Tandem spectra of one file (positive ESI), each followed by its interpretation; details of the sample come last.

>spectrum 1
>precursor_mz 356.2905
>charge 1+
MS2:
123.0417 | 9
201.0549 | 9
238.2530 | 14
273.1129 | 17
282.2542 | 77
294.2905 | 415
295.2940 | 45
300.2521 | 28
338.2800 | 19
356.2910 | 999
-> C19H38N3O3+; most likely C19H37N3O3 as [M+H]+. No structure assigned. Estimated probability 0.89. RT 288 s.
Peak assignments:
282.2542: C16H32N3O+ (C3H6O2 lost)
294.2905: C18H36N3+ (CH2O3 lost)
338.2800: C19H36N3O2+ (H2O lost)
356.2910: precursor

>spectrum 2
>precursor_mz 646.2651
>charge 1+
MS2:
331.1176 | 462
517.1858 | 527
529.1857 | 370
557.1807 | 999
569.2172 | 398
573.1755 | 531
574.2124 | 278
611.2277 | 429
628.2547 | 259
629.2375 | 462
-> Best ion formula, uncertain: C36H40NO10+. Estimated probability 0.62. RT 310 s.
Peak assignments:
331.1176: C18H19O6+
517.1858: C30H29O8+
529.1857: C31H29O8+
557.1807: C32H29O9+ (C4H11NO lost)
569.2172: C34H33O8+ (C2H7NO2 lost)
573.1755: C32H29O10+ (C4H11N lost)
611.2277: C36H35O9+ (H2O + NH3 lost)
628.2547: C36H38NO9+ (H2O lost)
629.2375: C36H37O10+ (NH3 lost)

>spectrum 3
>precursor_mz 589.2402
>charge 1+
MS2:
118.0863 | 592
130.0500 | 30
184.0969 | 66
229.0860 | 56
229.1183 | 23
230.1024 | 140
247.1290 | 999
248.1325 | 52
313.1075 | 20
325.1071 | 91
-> By mass alone: 118.0863 C5H12NO2+. Ranked ion formulas (unconfirmed): C29H37N2O11+ 0.16. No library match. RT 240 s.

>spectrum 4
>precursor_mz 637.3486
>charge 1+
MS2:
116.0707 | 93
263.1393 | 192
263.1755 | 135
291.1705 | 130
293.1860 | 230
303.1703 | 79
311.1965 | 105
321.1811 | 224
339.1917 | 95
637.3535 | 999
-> By mass alone: 116.0707 C5H10NO2+. Formula: undetermined. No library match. RT 191 s.

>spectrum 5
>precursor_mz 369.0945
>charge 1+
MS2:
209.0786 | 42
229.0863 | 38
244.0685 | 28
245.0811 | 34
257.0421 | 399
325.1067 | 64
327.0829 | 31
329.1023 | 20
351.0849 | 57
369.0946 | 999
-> C18H18NaO7+; most likely C18H18O7 as [M+Na]+. No structure assigned. Estimated probability 0.88. RT 242 s.
Peak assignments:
229.0863: C14H13O3+
245.0811: C14H13O4+
257.0421: C12H10NaO5+
327.0829: C16H16NaO6+ (C2H2O lost)
329.1023: C18H17O6+ (HNaO lost)
351.0849: C18H16NaO6+ (H2O lost)
369.0946: precursor

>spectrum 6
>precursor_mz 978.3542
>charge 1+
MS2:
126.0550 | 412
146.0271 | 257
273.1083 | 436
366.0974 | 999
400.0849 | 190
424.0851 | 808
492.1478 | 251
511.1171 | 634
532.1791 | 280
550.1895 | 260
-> By mass alone: 126.0550 C6H8NO2+. Formula: undetermined. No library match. RT 252 s.

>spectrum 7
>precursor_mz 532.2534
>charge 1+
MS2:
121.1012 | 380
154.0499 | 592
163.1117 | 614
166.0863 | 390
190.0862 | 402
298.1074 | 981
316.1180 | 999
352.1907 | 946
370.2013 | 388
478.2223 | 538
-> C28H38NO9+; most likely C28H37NO9 as [M+H]+. No structure assigned. Estimated probability 0.82. RT 304 s.
Peak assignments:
121.1012: C9H13+
154.0499: C7H8NO3+
163.1117: C11H15O+
166.0863: C9H12NO2+
190.0862: C11H12NO2+
298.1074: C17H16NO4+
316.1180: C17H18NO5+
352.1907: C22H26NO3+
370.2013: C22H28NO4+
478.2223: C28H32NO6+ (3 H2O lost)

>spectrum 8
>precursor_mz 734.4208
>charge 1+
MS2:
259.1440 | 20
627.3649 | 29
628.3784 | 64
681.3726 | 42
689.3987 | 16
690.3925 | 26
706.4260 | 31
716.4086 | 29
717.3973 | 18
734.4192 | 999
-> Mass differences fit H2O to 716.4086, CO to 706.4260, CH3NO to 689.3987. Formula: undetermined. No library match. RT 220 s.

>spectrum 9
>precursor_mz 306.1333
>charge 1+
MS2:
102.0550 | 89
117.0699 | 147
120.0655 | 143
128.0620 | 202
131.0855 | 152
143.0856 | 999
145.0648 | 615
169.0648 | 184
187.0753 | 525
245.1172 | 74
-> C16H20NO5+; most likely C16H19NO5 as [M+H]+. No structure assigned. Estimated probability 0.77. RT 227 s.
Peak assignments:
102.0550: C4H8NO2+
117.0699: C9H9+
120.0655: C4H10NO3+
128.0620: C10H8+•
131.0855: C10H11+
143.0856: C11H11+
145.0648: C10H9O+
169.0648: C12H9O+
187.0753: C12H11O2+
245.1172: C15H17O3+ (CH3NO2 lost)

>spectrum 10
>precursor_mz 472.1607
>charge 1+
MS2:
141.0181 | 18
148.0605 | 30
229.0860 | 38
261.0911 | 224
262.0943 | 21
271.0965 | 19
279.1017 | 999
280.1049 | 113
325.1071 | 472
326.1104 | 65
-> Tentatively Echoside C, O=C(O)C1OC(Oc2c(-c3ccccc3)cc(O)c(-c3ccccc3)c2O)C(O)C(O)C1O or a related isomer (C24H22O9, [M+NH4]+). Estimated probability 0.62. RT 246 s.
Possible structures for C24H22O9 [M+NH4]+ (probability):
O=C(O)C1OC(Oc2cc(-c3ccccc3)c(O)c(O)c2-c2ccccc2)C(O)C(O)C1O, p=0.17
Echoside C, O=C(O)C1OC(Oc2c(-c3ccccc3)cc(O)c(-c3ccccc3)c2O)C(O)C(O)C1O, p=0.13
not listed, p=0.70
Peak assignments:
261.0911: C18H13O2+
279.1017: C18H15O3+
325.1071: C19H17O5+

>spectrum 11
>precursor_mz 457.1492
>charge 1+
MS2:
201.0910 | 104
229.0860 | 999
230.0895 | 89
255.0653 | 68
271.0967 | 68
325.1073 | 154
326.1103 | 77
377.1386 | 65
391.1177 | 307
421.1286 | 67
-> Best ion formula, uncertain: C24H25O9+. Estimated probability 0.69. RT 274 s.
Peak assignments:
201.0910: C13H13O2+
229.0860: C14H13O3+
255.0653: C15H11O4+
271.0967: C16H15O4+
325.1073: C19H17O5+
377.1386: C23H21O5+ (CH4O4 lost)
391.1177: C23H19O6+ (CH6O3 lost)
421.1286: C24H21O7+ (2 H2O lost)

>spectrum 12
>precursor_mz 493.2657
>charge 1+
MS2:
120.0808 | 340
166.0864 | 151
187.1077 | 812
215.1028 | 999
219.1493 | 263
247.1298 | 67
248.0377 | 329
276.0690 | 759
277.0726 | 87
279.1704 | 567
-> C24H37N4O7+; most likely C24H36N4O7 as [M+H]+. No structure assigned. This scan alone may not settle the call. Estimated probability 0.75. RT 202 s.
Peak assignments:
120.0808: C8H10N+
166.0864: C9H12NO2+
187.1077: C8H15N2O3+
215.1028: C9H15N2O4+
219.1493: C13H19N2O+
247.1298: C10H19N2O5+
279.1704: C15H23N2O3+

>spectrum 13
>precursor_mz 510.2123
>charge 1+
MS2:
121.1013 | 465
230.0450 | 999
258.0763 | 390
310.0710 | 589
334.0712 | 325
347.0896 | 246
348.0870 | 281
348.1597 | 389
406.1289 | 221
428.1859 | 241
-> Likely Hygrocin D, CCC1C=CC(O)C(C)OC(=O)C(C)=CC2C(=O)NC3=CC(=O)c4c(cc(C)c(O)c4C(=O)CC1)C32O or a close isomer (C28H31NO8, [M+H]+). Likely class: Macrolactams. Estimated probability 0.75. RT 292 s.
Possible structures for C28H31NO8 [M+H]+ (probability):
Hygrocin D, CCC1C=CC(O)C(C)OC(=O)C(C)=CC2C(=O)NC3=CC(=O)c4c(cc(C)c(O)c4C(=O)CC1)C32O, p=0.25
Hygrocin A, CCC1C=CC(O)C(C)OC(=O)C(C)=CCC(=O)NC2=CC(=O)c3c(cc(C)c(O)c3C(=O)CC1)C2=O, p=0.06
Hygrocin F, CCC1C=CC(C(C)O)OC(=O)C(C)=CC2C(=O)NC3=CC(=O)c4c(cc(C)c(O)c4C(=O)CC1)C32O, p=0.06
not listed, p=0.63
Peak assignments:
121.1013: C9H13+
230.0450: C12H8NO4+
258.0763: C14H12NO4+
310.0710: C17H12NO5+
334.0712: C19H12NO5+
348.0870: C20H14NO5+
348.1597: C22H22NO3+
406.1289: C23H20NO6+
428.1859: C27H26NO4+ (CH6O4 lost)

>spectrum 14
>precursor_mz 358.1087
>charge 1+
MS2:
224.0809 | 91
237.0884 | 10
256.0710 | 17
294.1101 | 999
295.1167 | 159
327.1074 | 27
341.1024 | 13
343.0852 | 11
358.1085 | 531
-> Ranked ion formulas (unconfirmed): C17H21NNaO4S+ 0.10. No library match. RT 229 s.

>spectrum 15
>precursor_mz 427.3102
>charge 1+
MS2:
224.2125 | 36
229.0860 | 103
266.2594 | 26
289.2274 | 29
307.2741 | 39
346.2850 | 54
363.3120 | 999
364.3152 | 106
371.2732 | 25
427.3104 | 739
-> Ranked ion formulas (unconfirmed): C22H43N4O2S+ 0.50. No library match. RT 289 s.

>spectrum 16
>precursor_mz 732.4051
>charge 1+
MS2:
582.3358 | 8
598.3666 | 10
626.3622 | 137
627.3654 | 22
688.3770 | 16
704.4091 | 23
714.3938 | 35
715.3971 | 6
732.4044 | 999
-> Mass differences fit H2O to 714.3938, CO to 704.4091. Formula: undetermined. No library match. RT 218 s.

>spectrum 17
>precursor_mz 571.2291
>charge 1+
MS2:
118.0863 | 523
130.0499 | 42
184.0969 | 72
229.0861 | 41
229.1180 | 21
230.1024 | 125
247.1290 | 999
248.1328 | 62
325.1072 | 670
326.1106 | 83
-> Ranked ion formulas (unconfirmed): C29H35N2O10+ 0.51. Under C29H35N2O10+: main product ions: 325.1072 C19H17O5+, 247.1290 C10H19N2O5+, 230.1024 C10H16NO5+, 229.0861 C14H13O3+, 184.0969 C9H14NO3+, 130.0499 C5H8NO3+, 118.0863 C5H12NO2+. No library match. RT 266 s.

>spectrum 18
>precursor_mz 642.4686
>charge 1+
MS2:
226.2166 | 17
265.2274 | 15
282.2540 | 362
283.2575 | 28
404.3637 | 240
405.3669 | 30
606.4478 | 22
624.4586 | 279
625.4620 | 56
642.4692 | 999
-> Best ion formula, uncertain: C34H64N3O8+. Estimated probability 0.53. RT 311 s.
Peak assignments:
226.2166: C14H28NO+
265.2274: C16H29N2O+
282.2540: C16H32N3O+
404.3637: C25H46N3O+
606.4478: C34H60N3O6+ (2 H2O lost)
624.4586: C34H62N3O7+ (H2O lost)
642.4692: precursor

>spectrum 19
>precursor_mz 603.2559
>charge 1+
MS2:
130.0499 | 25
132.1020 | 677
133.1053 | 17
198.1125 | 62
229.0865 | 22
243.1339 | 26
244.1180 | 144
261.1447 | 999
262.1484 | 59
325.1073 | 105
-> By mass alone: 132.1020 C6H14NO2+. Ranked ion formulas (unconfirmed): C30H39N2O11+ 0.14. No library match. RT 261 s.

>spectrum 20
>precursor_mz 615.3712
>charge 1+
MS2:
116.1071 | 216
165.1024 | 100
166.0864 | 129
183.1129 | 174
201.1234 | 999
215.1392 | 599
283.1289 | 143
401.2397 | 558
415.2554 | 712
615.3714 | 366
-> Likely Desferrioxamine X3, O=C1CCC(=O)N(O)CCCCCCNC(=O)CCC(=O)N(O)CCCCCNC(=O)CCC(=O)N(O)CCCCCN1 or a close isomer (C28H50N6O9, [M+H]+). Likely class: Macrolactams. Estimated probability 0.87. RT 190 s.
Possible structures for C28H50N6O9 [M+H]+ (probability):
Desferrioxamine X3, O=C1CCC(=O)N(O)CCCCCCNC(=O)CCC(=O)N(O)CCCCCNC(=O)CCC(=O)N(O)CCCCCN1, p=0.33
not listed, p=0.67
Peak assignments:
116.1071: C6H14NO+
165.1024: C9H13N2O+
166.0864: C9H12NO2+
183.1129: C9H15N2O2+
201.1234: C9H17N2O3+
215.1392: C10H19N2O3+
283.1289: C13H19N2O5+
401.2397: C18H33N4O6+
415.2554: C19H35N4O6+
615.3714: precursor

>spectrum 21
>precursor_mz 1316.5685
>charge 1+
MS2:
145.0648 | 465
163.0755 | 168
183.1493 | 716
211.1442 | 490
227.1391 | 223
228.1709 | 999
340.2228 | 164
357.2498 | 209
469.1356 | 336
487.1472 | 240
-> C62H82N11O21+; most likely C62H81N11O21 as [M+H]+. No structure assigned. Estimated probability 0.77. RT 285 s.
Peak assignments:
145.0648: C10H9O+
163.0755: C10H11O2+
183.1493: C10H19N2O+
211.1442: C11H19N2O2+
227.1391: C11H19N2O3+
228.1709: C11H22N3O2+
340.2228: C17H30N3O4+

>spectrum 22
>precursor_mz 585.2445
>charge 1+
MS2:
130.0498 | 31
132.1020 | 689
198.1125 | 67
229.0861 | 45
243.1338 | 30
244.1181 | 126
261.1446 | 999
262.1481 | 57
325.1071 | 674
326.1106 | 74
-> By mass alone: 132.1020 C6H14NO2+. Ranked ion formulas (unconfirmed): C30H37N2O10+ 0.41. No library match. RT 285 s.

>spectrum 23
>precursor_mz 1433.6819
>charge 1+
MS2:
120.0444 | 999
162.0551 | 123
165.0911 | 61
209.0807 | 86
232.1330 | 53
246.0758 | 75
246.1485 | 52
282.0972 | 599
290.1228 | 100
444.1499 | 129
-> By mass alone: 165.0911 C10H13O2+. Formula: undetermined. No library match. RT 302 s.

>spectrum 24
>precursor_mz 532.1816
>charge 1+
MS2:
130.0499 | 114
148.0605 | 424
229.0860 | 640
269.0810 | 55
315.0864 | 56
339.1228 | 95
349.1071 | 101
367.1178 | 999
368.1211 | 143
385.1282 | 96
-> Ranked ion formulas (unconfirmed): C26H30NO11+ 0.84. Under C26H30NO11+: fragment formulas: 385.1282 C21H21O7+, 367.1178 C21H19O6+, 349.1071 C21H17O5+, 339.1228 C20H19O5+, 315.0864 C17H15O6+, 269.0810 C16H13O4+, 229.0860 C14H13O3+. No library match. RT 219 s.

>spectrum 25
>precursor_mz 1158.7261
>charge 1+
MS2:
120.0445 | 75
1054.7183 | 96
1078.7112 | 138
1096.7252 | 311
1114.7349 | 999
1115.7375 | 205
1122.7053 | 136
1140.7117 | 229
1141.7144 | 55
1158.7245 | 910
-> Mass differences fit 2 H2O to 1122.7053, CO2 to 1114.7349. Formula: undetermined. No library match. RT 301 s.

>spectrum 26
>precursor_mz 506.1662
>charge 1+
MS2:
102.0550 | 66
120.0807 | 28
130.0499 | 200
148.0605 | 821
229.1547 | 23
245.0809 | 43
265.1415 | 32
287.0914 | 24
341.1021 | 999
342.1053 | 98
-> By mass alone: 148.0605 C5H10NO4+, 130.0499 C5H8NO3+, 102.0550 C4H8NO2+. Formula: undetermined. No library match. RT 190 s.

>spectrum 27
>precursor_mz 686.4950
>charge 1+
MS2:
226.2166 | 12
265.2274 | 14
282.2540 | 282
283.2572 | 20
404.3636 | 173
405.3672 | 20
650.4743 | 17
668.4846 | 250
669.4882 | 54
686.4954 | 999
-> Mass differences fit H2O to 668.4846. Ranked ion formulas (unconfirmed): C36H68N3O9+ 0.50. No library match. RT 308 s.

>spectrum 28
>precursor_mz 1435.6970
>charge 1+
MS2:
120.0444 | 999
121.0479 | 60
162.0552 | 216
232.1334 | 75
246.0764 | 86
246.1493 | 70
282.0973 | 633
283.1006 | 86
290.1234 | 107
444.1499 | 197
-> Formula: undetermined. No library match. RT 301 s.

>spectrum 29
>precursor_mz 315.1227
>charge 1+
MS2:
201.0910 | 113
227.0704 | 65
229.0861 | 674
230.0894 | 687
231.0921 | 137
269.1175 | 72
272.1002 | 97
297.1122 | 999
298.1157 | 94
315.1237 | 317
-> C18H19O5+; most likely C18H18O5 as [M+H]+. No structure assigned. Estimated probability 0.85. RT 279 s.
Peak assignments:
201.0910: C13H13O2+
227.0704: C14H11O3+ (C4H8O2 lost)
229.0861: C14H13O3+ (C4H6O2 lost)
269.1175: C17H17O3+ (CH2O2 lost)
297.1122: C18H17O4+ (H2O lost)
315.1237: precursor

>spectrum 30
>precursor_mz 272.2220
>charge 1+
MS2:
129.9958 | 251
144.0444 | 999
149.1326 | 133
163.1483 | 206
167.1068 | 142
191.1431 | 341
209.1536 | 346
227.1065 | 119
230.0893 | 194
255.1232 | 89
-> C15H30NO3+; most likely C15H26O3 as [M+NH4]+. No structure assigned. RT 281 s.

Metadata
Acquired on: Q Exactive
Preparation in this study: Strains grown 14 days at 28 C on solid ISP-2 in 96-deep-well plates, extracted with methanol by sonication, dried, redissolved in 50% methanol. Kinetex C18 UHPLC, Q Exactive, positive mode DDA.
Run type: pooled QC
Method: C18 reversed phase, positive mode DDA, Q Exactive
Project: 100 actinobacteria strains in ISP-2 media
